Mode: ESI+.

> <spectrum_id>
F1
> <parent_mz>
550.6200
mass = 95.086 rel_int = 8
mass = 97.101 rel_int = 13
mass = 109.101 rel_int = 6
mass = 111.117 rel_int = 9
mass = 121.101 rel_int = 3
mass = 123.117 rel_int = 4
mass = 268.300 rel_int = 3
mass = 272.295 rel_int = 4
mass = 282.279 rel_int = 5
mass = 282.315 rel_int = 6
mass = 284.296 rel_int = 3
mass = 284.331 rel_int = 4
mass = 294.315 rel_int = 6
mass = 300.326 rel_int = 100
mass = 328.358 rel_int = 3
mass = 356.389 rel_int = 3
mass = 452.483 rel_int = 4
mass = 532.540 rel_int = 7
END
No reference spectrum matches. Formula: undetermined. Small ions: 111.117 C8H15+, 97.101 C7H13+, 95.086 C7H11+. RT 65.1 min.

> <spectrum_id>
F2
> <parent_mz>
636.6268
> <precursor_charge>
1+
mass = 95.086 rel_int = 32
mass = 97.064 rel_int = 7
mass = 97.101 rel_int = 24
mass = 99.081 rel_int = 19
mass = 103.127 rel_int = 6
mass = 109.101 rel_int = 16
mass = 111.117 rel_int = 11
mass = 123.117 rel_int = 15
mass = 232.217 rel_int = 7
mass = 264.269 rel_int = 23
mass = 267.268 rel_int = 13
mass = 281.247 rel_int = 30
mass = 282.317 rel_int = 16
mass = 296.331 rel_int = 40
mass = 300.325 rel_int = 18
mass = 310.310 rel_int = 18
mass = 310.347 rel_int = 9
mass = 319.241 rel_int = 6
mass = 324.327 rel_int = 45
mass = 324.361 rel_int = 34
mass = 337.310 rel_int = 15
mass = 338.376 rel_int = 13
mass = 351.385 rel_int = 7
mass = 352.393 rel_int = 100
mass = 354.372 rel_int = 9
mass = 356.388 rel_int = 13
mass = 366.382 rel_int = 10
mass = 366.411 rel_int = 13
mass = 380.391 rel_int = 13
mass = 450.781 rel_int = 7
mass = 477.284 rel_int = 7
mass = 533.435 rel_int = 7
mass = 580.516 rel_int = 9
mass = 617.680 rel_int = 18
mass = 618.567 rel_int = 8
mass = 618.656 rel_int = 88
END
Fragments: 352.393 C24H50N+, 324.361 C22H46N+, 324.327 C21H42NO+, 296.331 C20H42N+. Probably Cer 41:1;O2, C41H81NO3, as [M+H]+. Estimated probability 0.83. RT 65.2 min.

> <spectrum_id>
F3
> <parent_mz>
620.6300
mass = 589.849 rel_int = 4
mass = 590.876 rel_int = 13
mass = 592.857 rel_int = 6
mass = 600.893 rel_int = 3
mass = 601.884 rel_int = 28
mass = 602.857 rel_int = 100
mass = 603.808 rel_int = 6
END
Likely inorganic or metal-containing ion. A better scan would help confirm this. Estimated probability 0.78. RT 65.3 min.

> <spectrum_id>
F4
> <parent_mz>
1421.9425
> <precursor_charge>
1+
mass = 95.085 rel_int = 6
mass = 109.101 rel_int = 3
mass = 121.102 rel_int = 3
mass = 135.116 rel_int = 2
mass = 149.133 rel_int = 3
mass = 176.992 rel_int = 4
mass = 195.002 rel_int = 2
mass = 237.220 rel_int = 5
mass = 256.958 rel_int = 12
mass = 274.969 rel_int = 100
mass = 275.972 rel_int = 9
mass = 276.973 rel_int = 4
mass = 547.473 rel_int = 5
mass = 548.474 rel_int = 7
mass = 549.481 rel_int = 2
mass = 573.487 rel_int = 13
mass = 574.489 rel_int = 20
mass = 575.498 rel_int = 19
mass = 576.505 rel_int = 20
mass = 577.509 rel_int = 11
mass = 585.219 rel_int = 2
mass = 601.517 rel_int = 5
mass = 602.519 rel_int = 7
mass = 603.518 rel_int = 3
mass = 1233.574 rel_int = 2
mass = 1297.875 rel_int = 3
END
Tentative composition C77H140NaO17P2+. Estimated probability 0.51. RT 65.3 min.

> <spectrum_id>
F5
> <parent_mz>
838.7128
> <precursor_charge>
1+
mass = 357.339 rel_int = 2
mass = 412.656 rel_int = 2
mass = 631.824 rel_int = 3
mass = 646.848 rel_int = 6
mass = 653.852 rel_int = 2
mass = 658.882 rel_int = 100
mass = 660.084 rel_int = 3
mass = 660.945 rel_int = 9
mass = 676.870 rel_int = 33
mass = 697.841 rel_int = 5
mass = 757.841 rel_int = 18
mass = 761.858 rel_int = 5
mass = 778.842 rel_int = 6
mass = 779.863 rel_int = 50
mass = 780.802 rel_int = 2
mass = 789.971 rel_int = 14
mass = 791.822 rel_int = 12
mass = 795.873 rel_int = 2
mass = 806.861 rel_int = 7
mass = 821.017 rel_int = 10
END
The ion is C50H96NO8+. A better scan would help confirm this. Some main peaks are unassigned, so the spectrum may be mixed. RT 65.3 min.

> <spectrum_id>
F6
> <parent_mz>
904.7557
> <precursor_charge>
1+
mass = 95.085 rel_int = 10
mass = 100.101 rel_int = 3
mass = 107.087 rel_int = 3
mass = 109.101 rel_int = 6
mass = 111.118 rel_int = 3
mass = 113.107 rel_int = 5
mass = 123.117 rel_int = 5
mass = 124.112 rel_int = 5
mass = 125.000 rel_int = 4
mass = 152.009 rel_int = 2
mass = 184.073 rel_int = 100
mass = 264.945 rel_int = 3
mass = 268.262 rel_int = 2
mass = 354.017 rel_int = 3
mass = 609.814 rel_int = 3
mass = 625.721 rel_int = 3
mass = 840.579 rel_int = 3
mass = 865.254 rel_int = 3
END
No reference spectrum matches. Formula: undetermined. Small ions: 109.101 C8H13+, 95.085 C7H11+. RT 65.4 min.

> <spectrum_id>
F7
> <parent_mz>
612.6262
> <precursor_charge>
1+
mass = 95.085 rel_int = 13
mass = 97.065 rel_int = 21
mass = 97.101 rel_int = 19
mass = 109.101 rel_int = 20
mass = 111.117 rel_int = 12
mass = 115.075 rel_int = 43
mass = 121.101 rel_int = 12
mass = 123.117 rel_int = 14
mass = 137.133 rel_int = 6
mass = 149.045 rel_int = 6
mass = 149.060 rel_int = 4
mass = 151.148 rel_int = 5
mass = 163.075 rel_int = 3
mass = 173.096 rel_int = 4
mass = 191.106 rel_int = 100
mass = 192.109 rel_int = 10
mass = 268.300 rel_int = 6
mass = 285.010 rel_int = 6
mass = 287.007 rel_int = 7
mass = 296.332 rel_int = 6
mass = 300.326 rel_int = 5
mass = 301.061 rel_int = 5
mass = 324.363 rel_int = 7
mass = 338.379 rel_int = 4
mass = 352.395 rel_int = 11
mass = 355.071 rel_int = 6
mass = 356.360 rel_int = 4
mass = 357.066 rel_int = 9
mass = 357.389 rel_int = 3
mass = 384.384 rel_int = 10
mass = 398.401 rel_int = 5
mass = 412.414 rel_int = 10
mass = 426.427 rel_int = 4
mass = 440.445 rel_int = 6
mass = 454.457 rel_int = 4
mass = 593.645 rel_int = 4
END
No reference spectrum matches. Ranked ion formulas (unconfirmed): C39H82NO3+ (82% of fragment height). Small ions: 123.117 C9H15+, 109.101 C8H13+, 97.101 C7H13+. RT 65.4 min.

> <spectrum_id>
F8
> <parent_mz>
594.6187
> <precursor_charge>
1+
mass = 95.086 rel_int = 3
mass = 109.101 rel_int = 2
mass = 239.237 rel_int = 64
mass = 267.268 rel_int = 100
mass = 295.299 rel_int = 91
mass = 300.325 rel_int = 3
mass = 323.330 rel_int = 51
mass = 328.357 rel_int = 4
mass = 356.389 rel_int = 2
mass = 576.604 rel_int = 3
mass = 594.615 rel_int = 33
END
Likely inorganic or metal-containing ion. A better scan would help confirm this. Estimated probability 0.78. RT 65.5 min.

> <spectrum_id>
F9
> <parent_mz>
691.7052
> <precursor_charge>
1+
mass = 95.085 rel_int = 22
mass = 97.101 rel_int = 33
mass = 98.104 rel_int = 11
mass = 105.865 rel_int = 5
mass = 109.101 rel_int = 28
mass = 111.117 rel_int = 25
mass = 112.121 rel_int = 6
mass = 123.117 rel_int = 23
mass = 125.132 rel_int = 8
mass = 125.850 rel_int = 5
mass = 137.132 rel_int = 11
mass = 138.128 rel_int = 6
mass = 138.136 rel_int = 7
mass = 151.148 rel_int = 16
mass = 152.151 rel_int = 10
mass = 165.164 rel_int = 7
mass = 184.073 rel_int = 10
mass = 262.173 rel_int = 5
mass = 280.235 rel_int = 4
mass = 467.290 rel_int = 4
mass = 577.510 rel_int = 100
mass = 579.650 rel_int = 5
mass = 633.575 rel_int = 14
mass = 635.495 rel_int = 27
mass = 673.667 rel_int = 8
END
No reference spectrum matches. Formula: undetermined. Small ions: 111.117 C8H15+, 109.101 C8H13+, 97.101 C7H13+. RT 65.5 min.

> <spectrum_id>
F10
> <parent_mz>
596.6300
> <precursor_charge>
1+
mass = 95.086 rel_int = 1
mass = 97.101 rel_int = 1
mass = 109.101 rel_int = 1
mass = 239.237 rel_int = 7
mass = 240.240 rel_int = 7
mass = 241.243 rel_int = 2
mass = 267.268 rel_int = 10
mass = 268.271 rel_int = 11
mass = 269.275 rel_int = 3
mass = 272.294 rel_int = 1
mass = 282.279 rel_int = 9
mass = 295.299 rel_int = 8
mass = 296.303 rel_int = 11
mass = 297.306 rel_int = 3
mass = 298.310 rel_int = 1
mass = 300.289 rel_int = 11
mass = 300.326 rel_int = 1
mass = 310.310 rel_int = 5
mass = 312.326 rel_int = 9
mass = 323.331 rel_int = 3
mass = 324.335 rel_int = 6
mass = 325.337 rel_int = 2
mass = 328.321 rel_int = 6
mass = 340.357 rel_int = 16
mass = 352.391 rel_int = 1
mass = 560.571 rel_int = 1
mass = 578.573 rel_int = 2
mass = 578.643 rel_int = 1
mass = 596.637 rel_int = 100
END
Likely inorganic or metal-containing ion. A better scan would help confirm this. Estimated probability 0.78. RT 65.6 min.

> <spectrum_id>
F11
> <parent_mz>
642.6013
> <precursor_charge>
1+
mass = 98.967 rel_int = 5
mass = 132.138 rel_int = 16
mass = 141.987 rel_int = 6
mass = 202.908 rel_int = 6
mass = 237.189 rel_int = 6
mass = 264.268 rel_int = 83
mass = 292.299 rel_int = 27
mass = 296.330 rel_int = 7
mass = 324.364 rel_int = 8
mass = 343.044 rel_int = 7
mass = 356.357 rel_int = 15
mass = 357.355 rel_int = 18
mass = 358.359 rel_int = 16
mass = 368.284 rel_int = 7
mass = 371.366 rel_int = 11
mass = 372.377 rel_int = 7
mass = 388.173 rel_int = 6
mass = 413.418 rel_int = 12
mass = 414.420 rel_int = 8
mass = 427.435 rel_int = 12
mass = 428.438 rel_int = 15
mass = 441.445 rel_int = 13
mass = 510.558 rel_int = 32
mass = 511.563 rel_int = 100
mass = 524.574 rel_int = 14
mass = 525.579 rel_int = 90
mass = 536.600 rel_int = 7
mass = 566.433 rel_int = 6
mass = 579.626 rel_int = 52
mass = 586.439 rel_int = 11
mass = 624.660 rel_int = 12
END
Main product ions: 524.574 C35H74NO+, 510.558 C34H72NO+, 324.364 C22H46N+, 292.299 C20H38N+, 264.268 C18H34N+, 132.138 C7H18NO+. Tentative composition C39H80NO5+. RT 65.6 min.

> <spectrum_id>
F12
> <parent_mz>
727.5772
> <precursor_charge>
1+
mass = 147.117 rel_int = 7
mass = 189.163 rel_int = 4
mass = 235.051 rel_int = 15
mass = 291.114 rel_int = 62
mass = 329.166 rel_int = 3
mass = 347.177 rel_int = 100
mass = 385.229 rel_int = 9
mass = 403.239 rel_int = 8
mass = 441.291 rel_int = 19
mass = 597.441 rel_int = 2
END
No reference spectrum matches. Ranked ion formulas (unconfirmed): C46H80O4P+ (97% of fragment height). Small ions: 147.117 C11H15+. RT 65.6 min.

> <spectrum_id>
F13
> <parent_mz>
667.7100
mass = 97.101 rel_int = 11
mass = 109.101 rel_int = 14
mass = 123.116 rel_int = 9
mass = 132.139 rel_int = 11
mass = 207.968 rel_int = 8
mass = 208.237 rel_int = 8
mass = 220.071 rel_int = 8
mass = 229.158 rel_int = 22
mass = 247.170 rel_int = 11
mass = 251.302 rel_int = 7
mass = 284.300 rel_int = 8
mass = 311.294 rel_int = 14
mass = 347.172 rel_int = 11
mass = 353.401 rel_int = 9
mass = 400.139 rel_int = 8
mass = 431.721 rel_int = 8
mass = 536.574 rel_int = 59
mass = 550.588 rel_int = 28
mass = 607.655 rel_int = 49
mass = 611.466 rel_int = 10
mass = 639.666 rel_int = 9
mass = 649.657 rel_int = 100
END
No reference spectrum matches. Formula: undetermined. Small ions: 132.139 C7H18NO+, 109.101 C8H13+, 97.101 C7H13+. RT 65.6 min.

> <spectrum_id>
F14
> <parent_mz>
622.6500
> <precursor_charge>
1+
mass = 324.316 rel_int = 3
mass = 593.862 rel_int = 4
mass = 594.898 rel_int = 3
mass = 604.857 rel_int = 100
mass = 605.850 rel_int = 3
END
Tentative composition C41H84NO2+. A better scan would help confirm this. RT 65.7 min.

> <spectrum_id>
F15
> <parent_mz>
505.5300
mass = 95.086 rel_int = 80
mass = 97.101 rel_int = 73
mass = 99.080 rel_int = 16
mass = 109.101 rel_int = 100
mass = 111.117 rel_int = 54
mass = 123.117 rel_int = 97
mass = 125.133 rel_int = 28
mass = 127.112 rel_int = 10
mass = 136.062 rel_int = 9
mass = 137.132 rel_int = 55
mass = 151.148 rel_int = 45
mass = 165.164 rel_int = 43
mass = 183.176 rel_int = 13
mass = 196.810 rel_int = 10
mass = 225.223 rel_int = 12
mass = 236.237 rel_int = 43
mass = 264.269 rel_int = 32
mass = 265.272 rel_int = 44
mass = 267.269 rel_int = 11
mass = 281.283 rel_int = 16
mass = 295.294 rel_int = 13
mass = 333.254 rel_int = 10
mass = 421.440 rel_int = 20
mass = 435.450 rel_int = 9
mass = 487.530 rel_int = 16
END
Peaks explained: 123.117 C9H15+, 109.101 C8H13+, 95.086 C7H11+. Ion C35H69O+, likely [M+H]+ of C35H68O; structure open. Estimated probability 0.86. RT 65.9 min.
Candidates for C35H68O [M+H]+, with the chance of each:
pentatriacont-26-en-2-one, CCCCCCCCC=CCCCCCCCCCCCCCCCCCCCCCCCC(C)=O 7%
pentatriacont-9-en-18-one, CCCCCCCCC=CCCCCCCCC(=O)CCCCCCCCCCCCCCCCC 6%
not listed 87%

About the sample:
Organism: Homo sapiens
MS platform: LTQ Orbitrap Velos
Sample metadata: method: lipidomics LC-MS/MS positive mode, HSS T3 column, LTQ Orbitrap Velos; time: 24 h; material: primary human airway epithelial cells; treatment: icMERS-CoV infection
Project: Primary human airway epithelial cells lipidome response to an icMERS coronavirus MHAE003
